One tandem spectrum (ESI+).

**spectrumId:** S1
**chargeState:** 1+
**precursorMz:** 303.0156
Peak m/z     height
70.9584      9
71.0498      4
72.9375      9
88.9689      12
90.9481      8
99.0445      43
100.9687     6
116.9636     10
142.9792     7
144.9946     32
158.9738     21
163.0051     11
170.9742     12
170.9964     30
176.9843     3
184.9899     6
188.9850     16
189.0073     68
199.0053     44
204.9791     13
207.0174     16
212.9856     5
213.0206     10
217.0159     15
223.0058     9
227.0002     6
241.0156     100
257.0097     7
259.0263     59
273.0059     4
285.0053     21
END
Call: Probably not a sample metabolite as such: iron adduct ion, FeC11H14NO4Na+. Confidence 0.78. RT 159 s.

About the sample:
Organism: Caenorhabditis elegans
Mass spectrometer: Q Exactive HF
Run details: method: MS2 acquisition: top5; material: spent medium (exo-metabolome); genotype: wild type (N2)
Project: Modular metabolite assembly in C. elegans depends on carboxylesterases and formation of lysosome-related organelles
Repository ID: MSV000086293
